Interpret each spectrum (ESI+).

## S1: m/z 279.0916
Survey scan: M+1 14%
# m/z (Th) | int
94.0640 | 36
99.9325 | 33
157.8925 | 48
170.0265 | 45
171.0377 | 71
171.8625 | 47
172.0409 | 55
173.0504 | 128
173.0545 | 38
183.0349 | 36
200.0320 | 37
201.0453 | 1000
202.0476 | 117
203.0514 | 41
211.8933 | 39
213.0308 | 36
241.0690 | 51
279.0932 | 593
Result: Tentatively Triphenylphosphine oxide, O=P(c1ccccc1)(c1ccccc1)c1ccccc1 (C18H15OP, [M+H]+). Class: Benzene and substituted derivatives. This scan alone may not settle the call. (p = 0.58). Elutes at 690 s. Collision energy 15.
Candidates for C18H15OP [M+H]+, with the chance of each: 0.58 Triphenylphosphine oxide, O=P(c1ccccc1)(c1ccccc1)c1ccccc1; 0.42 none of these
Peak formulas, by exact mass: 201.0453: C12H10OP+ loss of C6H6; 279.0932: precursor

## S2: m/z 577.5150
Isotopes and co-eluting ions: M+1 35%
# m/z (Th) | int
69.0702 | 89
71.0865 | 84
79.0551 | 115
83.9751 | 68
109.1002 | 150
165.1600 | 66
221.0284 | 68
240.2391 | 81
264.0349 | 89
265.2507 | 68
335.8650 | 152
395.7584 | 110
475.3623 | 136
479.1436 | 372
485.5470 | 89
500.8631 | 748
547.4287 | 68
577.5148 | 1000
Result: Formula: undetermined. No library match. Elutes at 682 s. Collision energy 15.

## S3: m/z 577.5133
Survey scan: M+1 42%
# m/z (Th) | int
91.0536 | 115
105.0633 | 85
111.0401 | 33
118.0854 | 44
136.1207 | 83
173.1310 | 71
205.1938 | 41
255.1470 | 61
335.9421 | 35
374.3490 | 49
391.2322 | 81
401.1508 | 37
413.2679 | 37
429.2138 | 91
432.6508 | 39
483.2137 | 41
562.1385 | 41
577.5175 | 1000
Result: Formula: undetermined. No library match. Elutes at 688 s. Collision energy 15.

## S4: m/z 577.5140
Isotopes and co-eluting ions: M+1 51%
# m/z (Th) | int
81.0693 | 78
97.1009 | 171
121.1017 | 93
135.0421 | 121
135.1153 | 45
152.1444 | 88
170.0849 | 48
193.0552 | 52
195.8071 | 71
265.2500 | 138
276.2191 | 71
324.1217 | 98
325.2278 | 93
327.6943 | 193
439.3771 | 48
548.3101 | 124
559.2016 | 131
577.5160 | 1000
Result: Formula: undetermined. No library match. Elutes at 686 s. Collision energy 15.

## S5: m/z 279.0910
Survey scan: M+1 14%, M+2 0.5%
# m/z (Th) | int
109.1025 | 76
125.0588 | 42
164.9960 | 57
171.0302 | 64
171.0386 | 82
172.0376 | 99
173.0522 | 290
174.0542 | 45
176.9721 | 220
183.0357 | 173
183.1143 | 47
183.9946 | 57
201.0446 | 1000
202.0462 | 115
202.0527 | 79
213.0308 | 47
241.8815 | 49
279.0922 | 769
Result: Tentatively Triphenylphosphine oxide, O=P(c1ccccc1)(c1ccccc1)c1ccccc1 (C18H15OP, [M+H]+). (p = 0.62). Elutes at 676 s. Collision energy 15.
Candidates for C18H15OP [M+H]+, with the chance of each: 0.62 Triphenylphosphine oxide, O=P(c1ccccc1)(c1ccccc1)c1ccccc1; 0.38 none of these
Peak formulas, by exact mass: 201.0446: C12H10OP+ loss of C6H6; 279.0922: precursor

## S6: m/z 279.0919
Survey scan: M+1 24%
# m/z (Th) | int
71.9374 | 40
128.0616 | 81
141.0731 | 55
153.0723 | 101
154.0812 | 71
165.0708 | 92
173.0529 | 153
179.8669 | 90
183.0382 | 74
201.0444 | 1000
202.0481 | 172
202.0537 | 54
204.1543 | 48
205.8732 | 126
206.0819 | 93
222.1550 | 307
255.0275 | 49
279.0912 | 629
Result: Tentatively Triphenylphosphine oxide, O=P(c1ccccc1)(c1ccccc1)c1ccccc1 (C18H15OP, [M+H]+). (p = 0.62). Elutes at 679 s. Collision energy 15.
Candidates for C18H15OP [M+H]+, with the chance of each: 0.62 Triphenylphosphine oxide, O=P(c1ccccc1)(c1ccccc1)c1ccccc1; 0.38 none of these
Peak formulas, by exact mass: 201.0444: C12H10OP+ loss of C6H6; 279.0912: precursor

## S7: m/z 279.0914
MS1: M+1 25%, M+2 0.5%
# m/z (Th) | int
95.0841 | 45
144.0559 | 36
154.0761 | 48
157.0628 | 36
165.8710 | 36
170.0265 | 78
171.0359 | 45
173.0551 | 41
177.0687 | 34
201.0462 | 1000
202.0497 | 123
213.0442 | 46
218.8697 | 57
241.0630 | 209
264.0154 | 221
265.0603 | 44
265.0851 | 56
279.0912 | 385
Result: Tentatively Triphenylphosphine oxide, O=P(c1ccccc1)(c1ccccc1)c1ccccc1 (C18H15OP, [M+H]+). (p = 0.62). Elutes at 685 s. Collision energy 15.
Candidates for C18H15OP [M+H]+, with the chance of each: 0.62 Triphenylphosphine oxide, O=P(c1ccccc1)(c1ccccc1)c1ccccc1; 0.38 none of these
Peak formulas, by exact mass: 201.0462: C12H10OP+ loss of C6H6; 213.0442: C13H10OP+ loss of C5H6; 279.0912: precursor

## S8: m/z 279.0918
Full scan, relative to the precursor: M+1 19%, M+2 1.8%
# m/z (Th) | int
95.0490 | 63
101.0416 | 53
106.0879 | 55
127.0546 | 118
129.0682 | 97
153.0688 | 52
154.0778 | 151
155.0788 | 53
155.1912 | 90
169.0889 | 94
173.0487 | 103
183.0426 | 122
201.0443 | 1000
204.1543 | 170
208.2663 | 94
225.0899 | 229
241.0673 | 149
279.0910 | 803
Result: Tentatively Triphenylphosphine oxide, O=P(c1ccccc1)(c1ccccc1)c1ccccc1 (C18H15OP, [M+H]+). Elutes at 688 s. Collision energy 15.

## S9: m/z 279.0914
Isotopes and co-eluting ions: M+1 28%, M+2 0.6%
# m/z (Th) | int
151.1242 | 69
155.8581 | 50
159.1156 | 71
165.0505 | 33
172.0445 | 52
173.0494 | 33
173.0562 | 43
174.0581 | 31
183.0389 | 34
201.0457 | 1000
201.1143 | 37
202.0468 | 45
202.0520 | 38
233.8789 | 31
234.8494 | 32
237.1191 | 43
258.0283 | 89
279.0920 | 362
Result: Tentatively Triphenylphosphine oxide, O=P(c1ccccc1)(c1ccccc1)c1ccccc1 (C18H15OP, [M+H]+). (p = 0.62). Elutes at 675 s. Collision energy 15.
Candidates for C18H15OP [M+H]+, with the chance of each: 0.62 Triphenylphosphine oxide, O=P(c1ccccc1)(c1ccccc1)c1ccccc1; 0.05 4-diphenylphosphanylphenol, Oc1ccc(P(c2ccccc2)c2ccccc2)cc1; 0.33 none of these
Peak formulas, by exact mass: 201.0457: C12H10OP+ loss of C6H6; 279.0920: precursor

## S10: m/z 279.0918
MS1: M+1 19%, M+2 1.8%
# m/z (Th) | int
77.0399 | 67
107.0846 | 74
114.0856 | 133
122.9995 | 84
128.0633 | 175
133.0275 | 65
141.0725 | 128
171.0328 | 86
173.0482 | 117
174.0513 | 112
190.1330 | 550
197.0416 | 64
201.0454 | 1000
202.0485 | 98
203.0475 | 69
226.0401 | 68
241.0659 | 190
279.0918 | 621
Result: Best structure, with high confidence: Triphenylphosphine oxide, O=P(c1ccccc1)(c1ccccc1)c1ccccc1 (C18H15OP, [M+H]+). Elutes at 687 s. Collision energy 15.

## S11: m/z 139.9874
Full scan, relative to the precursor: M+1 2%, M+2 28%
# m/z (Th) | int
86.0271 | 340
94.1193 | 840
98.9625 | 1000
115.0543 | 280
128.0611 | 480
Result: Likely inorganic or metal-containing ion. This scan alone may not settle the call. (p = 0.78). Elutes at 680 s. Collision energy 15.

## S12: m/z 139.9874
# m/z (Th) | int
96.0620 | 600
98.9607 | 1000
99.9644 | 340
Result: Likely inorganic or metal-containing ion. This scan alone may not settle the call. (p = 0.78). Elutes at 682 s. Collision energy 15.

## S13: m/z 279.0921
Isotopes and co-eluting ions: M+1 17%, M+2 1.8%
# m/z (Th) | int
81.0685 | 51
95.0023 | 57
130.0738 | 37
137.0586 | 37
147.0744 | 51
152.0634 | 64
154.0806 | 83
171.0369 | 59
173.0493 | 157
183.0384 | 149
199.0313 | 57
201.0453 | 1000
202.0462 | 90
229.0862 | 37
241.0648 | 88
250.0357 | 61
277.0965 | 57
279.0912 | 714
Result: Tentatively Triphenylphosphine oxide, O=P(c1ccccc1)(c1ccccc1)c1ccccc1 (C18H15OP, [M+H]+). Class: Benzene and substituted derivatives. This scan alone may not settle the call. (p = 0.58). Elutes at 681 s. Collision energy 15.
Candidates for C18H15OP [M+H]+, with the chance of each: 0.58 Triphenylphosphine oxide, O=P(c1ccccc1)(c1ccccc1)c1ccccc1; 0.42 none of these
Peak formulas, by exact mass: 199.0313: C12H8OP+ loss of C6H8; 201.0453: C12H10OP+ loss of C6H6; 279.0912: precursor

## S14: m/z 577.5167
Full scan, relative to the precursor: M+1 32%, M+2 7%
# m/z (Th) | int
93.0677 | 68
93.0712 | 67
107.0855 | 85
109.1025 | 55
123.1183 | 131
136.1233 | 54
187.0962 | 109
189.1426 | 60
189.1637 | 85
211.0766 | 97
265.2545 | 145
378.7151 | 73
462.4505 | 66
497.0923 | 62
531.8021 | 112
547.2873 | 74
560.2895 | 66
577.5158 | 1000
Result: Formula: undetermined. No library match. Elutes at 691 s. Collision energy 15.

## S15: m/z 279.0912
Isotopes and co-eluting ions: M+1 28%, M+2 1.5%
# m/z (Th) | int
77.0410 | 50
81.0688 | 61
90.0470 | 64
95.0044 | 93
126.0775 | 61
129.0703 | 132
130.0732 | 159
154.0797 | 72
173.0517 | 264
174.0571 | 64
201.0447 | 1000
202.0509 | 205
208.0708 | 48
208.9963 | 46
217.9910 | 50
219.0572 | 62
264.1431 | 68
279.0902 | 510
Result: Tentatively Triphenylphosphine oxide, O=P(c1ccccc1)(c1ccccc1)c1ccccc1 (C18H15OP, [M+H]+). (p = 0.62). Elutes at 680 s. Collision energy 15.
Candidates for C18H15OP [M+H]+, with the chance of each: 0.62 Triphenylphosphine oxide, O=P(c1ccccc1)(c1ccccc1)c1ccccc1; 0.38 none of these
Peak formulas, by exact mass: 201.0447: C12H10OP+ loss of C6H6; 279.0902: precursor

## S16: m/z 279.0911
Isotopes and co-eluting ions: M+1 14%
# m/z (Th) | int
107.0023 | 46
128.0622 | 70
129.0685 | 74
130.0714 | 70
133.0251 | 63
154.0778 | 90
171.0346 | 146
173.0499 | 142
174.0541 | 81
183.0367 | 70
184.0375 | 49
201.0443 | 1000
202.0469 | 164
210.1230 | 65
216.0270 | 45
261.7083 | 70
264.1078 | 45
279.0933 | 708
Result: Tentatively Triphenylphosphine oxide, O=P(c1ccccc1)(c1ccccc1)c1ccccc1 (C18H15OP, [M+H]+). (p = 0.68). Elutes at 683 s. Collision energy 15.
Candidates for C18H15OP [M+H]+, with the chance of each: 0.68 Triphenylphosphine oxide, O=P(c1ccccc1)(c1ccccc1)c1ccccc1; 0.32 none of these
Peak formulas, by exact mass: 201.0443: C12H10OP+ loss of C6H6; 279.0933: precursor

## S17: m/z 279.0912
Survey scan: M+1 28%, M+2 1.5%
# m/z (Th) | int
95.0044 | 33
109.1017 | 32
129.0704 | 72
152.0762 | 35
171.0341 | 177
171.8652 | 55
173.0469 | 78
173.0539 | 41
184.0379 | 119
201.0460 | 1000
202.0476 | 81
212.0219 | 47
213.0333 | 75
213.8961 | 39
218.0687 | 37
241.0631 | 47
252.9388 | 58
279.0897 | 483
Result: Tentatively Triphenylphosphine oxide, O=P(c1ccccc1)(c1ccccc1)c1ccccc1 (C18H15OP, [M+H]+). This scan alone may not settle the call. (p = 0.58). Elutes at 680 s. Collision energy 15.
Candidates for C18H15OP [M+H]+, with the chance of each: 0.58 Triphenylphosphine oxide, O=P(c1ccccc1)(c1ccccc1)c1ccccc1; 0.42 none of these
Peak formulas, by exact mass: 201.0460: C12H10OP+ loss of C6H6; 279.0897: precursor

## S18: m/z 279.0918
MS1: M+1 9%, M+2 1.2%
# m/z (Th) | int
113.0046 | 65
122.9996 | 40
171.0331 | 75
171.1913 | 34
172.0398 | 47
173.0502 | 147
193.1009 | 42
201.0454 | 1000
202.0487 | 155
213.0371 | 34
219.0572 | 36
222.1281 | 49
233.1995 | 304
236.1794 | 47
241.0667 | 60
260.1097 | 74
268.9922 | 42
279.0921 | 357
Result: Tentatively Triphenylphosphine oxide, O=P(c1ccccc1)(c1ccccc1)c1ccccc1 (C18H15OP, [M+H]+). Class: Benzene and substituted derivatives. (p = 0.62). Elutes at 686 s. Collision energy 15.
Candidates for C18H15OP [M+H]+, with the chance of each: 0.62 Triphenylphosphine oxide, O=P(c1ccccc1)(c1ccccc1)c1ccccc1; 0.38 none of these
Peak formulas, by exact mass: 201.0454: C12H10OP+ loss of C6H6; 279.0921: precursor

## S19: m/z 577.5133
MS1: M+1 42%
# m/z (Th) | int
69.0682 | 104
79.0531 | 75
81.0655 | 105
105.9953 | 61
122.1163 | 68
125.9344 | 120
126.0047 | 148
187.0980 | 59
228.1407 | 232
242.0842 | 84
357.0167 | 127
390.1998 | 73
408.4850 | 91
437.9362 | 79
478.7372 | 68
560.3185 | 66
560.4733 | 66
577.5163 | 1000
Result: Formula: undetermined. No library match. Elutes at 687 s. Collision energy 15.

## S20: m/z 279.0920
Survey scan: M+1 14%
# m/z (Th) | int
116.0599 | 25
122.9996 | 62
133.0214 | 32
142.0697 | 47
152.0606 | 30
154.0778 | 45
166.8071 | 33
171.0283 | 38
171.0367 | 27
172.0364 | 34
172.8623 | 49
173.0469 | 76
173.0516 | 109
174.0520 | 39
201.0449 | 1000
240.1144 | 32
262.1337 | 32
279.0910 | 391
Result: Tentatively Triphenylphosphine oxide, O=P(c1ccccc1)(c1ccccc1)c1ccccc1 (C18H15OP, [M+H]+). (p = 0.68). Elutes at 674 s. Collision energy 15.
Candidates for C18H15OP [M+H]+, with the chance of each: 0.68 Triphenylphosphine oxide, O=P(c1ccccc1)(c1ccccc1)c1ccccc1; 0.32 none of these
Peak formulas, by exact mass: 122.9996: C6H4OP+; 201.0449: C12H10OP+ loss of C6H6; 279.0910: precursor

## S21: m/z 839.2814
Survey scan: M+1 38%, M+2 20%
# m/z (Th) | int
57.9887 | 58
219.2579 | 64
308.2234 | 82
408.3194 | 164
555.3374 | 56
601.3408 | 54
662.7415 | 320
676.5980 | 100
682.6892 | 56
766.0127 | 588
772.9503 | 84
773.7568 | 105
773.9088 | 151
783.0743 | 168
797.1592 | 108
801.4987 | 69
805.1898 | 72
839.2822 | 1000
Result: Formula: undetermined. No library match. Elutes at 676 s. Collision energy 15.

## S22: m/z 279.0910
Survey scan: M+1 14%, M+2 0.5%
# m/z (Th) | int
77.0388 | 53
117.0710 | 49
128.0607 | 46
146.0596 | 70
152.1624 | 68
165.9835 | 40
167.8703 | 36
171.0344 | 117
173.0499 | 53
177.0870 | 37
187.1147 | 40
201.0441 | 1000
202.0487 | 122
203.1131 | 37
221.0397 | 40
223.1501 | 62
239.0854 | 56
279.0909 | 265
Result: Tentatively Triphenylphosphine oxide, O=P(c1ccccc1)(c1ccccc1)c1ccccc1 (C18H15OP, [M+H]+). Class: Benzene and substituted derivatives. This scan alone may not settle the call. (p = 0.58). Elutes at 678 s. Collision energy 15.
Candidates for C18H15OP [M+H]+, with the chance of each: 0.58 Triphenylphosphine oxide, O=P(c1ccccc1)(c1ccccc1)c1ccccc1; 0.42 none of these
Peak formulas, by exact mass: 201.0441: C12H10OP+ loss of C6H6; 279.0909: precursor

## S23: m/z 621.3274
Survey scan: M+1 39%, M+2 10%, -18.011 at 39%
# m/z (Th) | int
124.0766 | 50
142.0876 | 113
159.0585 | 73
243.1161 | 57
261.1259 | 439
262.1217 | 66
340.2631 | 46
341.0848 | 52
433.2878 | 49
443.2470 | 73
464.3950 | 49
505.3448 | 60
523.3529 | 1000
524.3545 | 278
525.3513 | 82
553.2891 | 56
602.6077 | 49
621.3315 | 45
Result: Tentatively CCCCCC=CCC=CCCCCCCCC(=O)SCCNC(=O)CCNC(=O)C(O)C(C)(C)COP(=O)(O)O or a related isomer (C29H53N2O8PS, [M+H]+). This scan alone may not settle the call. (p = 0.65). Elutes at 683 s. Collision energy 15.
Candidates for C29H53N2O8PS [M+H]+, with the chance of each: 0.65 CCCCCC=CCC=CCCCCCCCC(=O)SCCNC(=O)CCNC(=O)C(O)C(C)(C)COP(=O)(O)O; 0.35 none of these
Peak formulas, by exact mass: 124.0766: C7H10NO+; 159.0585: C6H11N2OS+; 523.3529: C29H51N2O4S+ loss of H3PO4; 621.3315: precursor

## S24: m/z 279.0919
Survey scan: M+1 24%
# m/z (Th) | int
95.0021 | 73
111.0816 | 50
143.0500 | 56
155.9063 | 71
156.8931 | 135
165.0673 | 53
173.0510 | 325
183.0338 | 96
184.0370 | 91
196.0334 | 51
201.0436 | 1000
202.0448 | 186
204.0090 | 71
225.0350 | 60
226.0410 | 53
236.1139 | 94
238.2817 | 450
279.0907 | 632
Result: Tentatively Triphenylphosphine oxide, O=P(c1ccccc1)(c1ccccc1)c1ccccc1 (C18H15OP, [M+H]+). (p = 0.62). Elutes at 679 s. Collision energy 15.
Candidates for C18H15OP [M+H]+, with the chance of each: 0.62 Triphenylphosphine oxide, O=P(c1ccccc1)(c1ccccc1)c1ccccc1; 0.38 none of these
Peak formulas, by exact mass: 201.0436: C12H10OP+ loss of C6H6; 279.0907: precursor

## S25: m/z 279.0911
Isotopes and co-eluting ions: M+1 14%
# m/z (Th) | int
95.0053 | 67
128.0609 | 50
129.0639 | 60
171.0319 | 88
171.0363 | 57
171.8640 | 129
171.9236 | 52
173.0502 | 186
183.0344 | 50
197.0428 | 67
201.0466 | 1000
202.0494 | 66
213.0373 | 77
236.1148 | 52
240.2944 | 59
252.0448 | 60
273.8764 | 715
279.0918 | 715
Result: Tentatively Triphenylphosphine oxide, O=P(c1ccccc1)(c1ccccc1)c1ccccc1 (C18H15OP, [M+H]+). (p = 0.62). Elutes at 682 s. Collision energy 15.
Candidates for C18H15OP [M+H]+, with the chance of each: 0.62 Triphenylphosphine oxide, O=P(c1ccccc1)(c1ccccc1)c1ccccc1; 0.38 none of these
Peak formulas, by exact mass: 201.0466: C12H10OP+ loss of C6H6; 279.0918: precursor

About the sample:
MS platform: Waters SYNAPT G2-S
